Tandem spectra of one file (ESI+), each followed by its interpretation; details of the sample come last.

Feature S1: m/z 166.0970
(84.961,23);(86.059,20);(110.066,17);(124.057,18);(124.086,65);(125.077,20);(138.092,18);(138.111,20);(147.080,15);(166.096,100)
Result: Best ion formula, uncertain: C8H12N3O+. This scan alone may not settle the call. Observed at 802 s.

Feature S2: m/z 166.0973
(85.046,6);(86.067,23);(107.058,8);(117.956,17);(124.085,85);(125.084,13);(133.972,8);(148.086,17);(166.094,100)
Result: Losses from the precursor: H2O to 148.086, C2H2O to 124.085. Candidate ion formulas, none certain: C8H12N3O+ (50% of fragment height). Top candidate: [M+H]+ of C8H11N3O. If C8H12N3O+: fragments: 148.086 C8H10N3+, 124.085 C6H10N3+. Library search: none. Observed at 807 s.

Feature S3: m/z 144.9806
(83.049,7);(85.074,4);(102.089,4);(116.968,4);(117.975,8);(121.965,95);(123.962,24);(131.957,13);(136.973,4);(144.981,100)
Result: Likely inorganic or metal-containing ion. Observed at 765 s.

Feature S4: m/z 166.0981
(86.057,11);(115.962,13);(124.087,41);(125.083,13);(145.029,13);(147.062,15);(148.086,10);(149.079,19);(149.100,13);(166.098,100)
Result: Best ion formula, uncertain: C8H12N3O+. This scan alone may not settle the call. Observed at 776 s.

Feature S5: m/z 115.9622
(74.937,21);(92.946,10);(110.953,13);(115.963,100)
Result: Likely inorganic or metal-containing ion. Observed at 735 s.

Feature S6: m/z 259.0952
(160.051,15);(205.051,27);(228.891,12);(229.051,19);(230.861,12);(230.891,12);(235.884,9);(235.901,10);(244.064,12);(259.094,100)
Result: Ion formula C15H15O4+; adduct and structure open. This scan alone may not settle the call. Observed at 728 s.

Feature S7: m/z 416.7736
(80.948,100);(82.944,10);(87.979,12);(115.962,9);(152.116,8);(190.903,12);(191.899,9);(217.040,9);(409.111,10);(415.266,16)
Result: Likely inorganic or metal-containing ion. This scan alone may not settle the call. Observed at 805 s.

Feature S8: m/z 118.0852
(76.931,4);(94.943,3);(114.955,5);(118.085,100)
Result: Ion formula C5H12NO2+; adduct and structure open. This scan alone may not settle the call. Observed at 745 s.

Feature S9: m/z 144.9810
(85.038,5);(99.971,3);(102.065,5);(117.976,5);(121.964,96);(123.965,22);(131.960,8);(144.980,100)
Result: Likely inorganic or metal-containing ion. Observed at 803 s.

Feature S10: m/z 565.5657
(190.900,11);(281.291,27) C18H37N2+;(282.278,81) C18H36NO+;(283.281,23);(299.304,29) C18H39N2O+;(309.326,29) C20H41N2+;(310.310,80) C20H40NO+;(311.314,18);(327.332,10) C20H43N2O+;(565.567,100) C36H73N2O2+ (precursor)
Result: Likely N-[2-(hexadecanoylamino)ethyl]octadecanamide, CCCCCCCCCCCCCCCCCC(=O)NCCNC(=O)CCCCCCCCCCCCCCC or a close isomer (C36H72N2O2, [M+H]+). Observed at 781 s.
Chance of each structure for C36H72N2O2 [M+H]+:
  N-[2-(hexadecanoylamino)ethyl]octadecanamide, CCCCCCCCCCCCCCCCCC(=O)NCCNC(=O)CCCCCCCCCCCCCCC 0.71
  other 0.29

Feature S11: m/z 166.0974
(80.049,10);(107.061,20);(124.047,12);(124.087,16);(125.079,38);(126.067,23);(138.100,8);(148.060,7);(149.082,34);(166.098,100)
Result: Losses from the precursor: CO to 138.100. By mass alone: 80.049 C5H6N+. No confident formula. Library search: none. Observed at 805 s.

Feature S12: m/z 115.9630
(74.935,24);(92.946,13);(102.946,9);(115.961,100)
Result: Likely inorganic or metal-containing ion. This scan alone may not settle the call. Observed at 731 s.

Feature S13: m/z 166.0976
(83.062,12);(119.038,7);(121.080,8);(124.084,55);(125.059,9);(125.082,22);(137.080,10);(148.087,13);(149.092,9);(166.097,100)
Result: Ion formula C8H12N3O+; adduct and structure open. This scan alone may not settle the call. Observed at 772 s.

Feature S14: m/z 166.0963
(109.076,30) C6H9N2+;(123.040,22);(123.075,31);(123.089,21);(124.086,71) C6H10N3+;(125.082,80);(125.109,20);(133.038,25);(148.087,100) C8H10N3+;(166.098,93) C8H12N3O+ (precursor)
Result: Ion C8H12N3O+, likely [M+H]+ of C8H11N3O; structure open. Observed at 791 s.
Chance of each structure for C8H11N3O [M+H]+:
  N-(4,6-dimethylpyrimidin-2-yl)acetamide, CC(=O)Nc1nc(C)cc(C)n1 0.35
  N-(2,4-diaminophenyl)acetamide, CC(=O)Nc1ccc(N)cc1N 0.05
  other 0.60

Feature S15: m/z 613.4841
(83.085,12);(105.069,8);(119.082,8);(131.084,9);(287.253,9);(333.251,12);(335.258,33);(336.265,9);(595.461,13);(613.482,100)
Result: Best ion formula, uncertain: C39H65O5+. Observed at 672 s.

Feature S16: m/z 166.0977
(83.061,16);(97.075,6) C5H9N2+;(124.063,9);(124.086,34) C6H10N3+;(124.107,8);(125.083,15);(136.096,7);(148.039,7);(148.086,14) C8H10N3+;(166.095,100) C8H12N3O+ (precursor)
Result: Best ion formula, uncertain: C8H12N3O+. Observed at 806 s.

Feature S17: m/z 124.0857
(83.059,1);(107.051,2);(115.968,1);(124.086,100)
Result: Ion formula C6H10N3+; adduct and structure open. This scan alone may not settle the call. Observed at 711 s.

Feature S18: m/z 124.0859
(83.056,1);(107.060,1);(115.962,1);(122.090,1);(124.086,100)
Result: Best ion formula, uncertain: C6H10N3+. This scan alone may not settle the call. Observed at 718 s.

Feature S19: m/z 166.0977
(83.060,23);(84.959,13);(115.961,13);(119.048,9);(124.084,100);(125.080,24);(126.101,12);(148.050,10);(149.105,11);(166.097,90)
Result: Best ion formula, uncertain: C8H12N3O+. This scan alone may not settle the call. Observed at 786 s.

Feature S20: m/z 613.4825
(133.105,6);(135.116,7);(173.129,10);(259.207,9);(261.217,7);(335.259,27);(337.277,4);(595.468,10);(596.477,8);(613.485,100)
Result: Losses from the precursor: H2O to 595.468. By mass alone: 135.116 C10H15+. No confident formula. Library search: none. Observed at 724 s.

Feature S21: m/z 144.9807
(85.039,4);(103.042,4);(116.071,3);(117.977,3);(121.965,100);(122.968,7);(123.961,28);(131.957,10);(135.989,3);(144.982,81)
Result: Likely inorganic or metal-containing ion. Observed at 800 s.

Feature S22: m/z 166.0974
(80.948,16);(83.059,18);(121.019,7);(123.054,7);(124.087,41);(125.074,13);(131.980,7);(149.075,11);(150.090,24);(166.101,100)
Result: Losses from the precursor: C2H2O to 124.087. No confident formula. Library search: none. Observed at 788 s.

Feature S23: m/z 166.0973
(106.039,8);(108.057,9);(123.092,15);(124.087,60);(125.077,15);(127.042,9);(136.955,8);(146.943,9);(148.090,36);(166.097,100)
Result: Ion formula C8H12N3O+; adduct and structure open. This scan alone may not settle the call. Observed at 797 s.

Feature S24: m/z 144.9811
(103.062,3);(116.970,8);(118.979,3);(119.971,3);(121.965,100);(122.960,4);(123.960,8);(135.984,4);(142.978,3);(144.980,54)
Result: Likely inorganic or metal-containing ion. Observed at 769 s.

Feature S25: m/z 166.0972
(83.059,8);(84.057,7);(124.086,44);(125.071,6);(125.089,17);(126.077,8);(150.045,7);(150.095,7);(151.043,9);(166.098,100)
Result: Losses from the precursor: C2H2O to 124.086. By mass alone: 125.071 C6H9N2O+. No confident formula. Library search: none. Observed at 803 s.

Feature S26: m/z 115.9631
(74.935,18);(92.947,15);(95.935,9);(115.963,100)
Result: Likely inorganic or metal-containing ion. Observed at 765 s.

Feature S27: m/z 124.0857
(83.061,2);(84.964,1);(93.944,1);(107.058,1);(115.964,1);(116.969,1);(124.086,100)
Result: Best ion formula, uncertain: C6H10N3+. This scan alone may not settle the call. Observed at 708 s.

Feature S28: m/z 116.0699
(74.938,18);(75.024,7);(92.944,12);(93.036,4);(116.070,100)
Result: Best ion formula, uncertain: C5H10NO2+. This scan alone may not settle the call. Observed at 796 s.

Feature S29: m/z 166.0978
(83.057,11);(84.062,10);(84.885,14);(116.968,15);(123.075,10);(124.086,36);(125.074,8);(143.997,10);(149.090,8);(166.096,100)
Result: Best ion formula, uncertain: C8H12N3O+. This scan alone may not settle the call. Observed at 787 s.

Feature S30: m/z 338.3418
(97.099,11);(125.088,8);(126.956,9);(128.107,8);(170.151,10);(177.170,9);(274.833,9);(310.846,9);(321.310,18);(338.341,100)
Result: A weak lead: FA 22:1 amide, C22H43NO, [M+H]+. Observed at 680 s.

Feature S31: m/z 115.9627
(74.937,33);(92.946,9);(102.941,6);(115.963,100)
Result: Likely inorganic or metal-containing ion. This scan alone may not settle the call. Observed at 733 s.

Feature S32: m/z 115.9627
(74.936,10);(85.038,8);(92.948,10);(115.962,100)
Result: Likely inorganic or metal-containing ion. This scan alone may not settle the call. Observed at 769 s.

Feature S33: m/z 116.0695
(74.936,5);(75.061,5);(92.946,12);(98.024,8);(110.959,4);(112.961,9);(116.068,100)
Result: Best ion formula, uncertain: C5H10NO2+. This scan alone may not settle the call. Observed at 790 s.

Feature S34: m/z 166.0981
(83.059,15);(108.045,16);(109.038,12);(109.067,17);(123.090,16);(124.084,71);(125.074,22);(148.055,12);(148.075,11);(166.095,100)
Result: Best ion formula, uncertain: C8H12N3O+. This scan alone may not settle the call. Observed at 759 s.

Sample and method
Source: Citrus sinensis
Acquired on: maXis 4G
Preparation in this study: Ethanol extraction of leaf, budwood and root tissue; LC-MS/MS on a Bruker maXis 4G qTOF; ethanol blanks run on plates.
Genotype: rootstock Sour Orange
Material: Roots
Extract: ethanol
Disease rating: 3.5
Health: Sick
Strain: Parson Brown scion
Setting: orchard grove
Study: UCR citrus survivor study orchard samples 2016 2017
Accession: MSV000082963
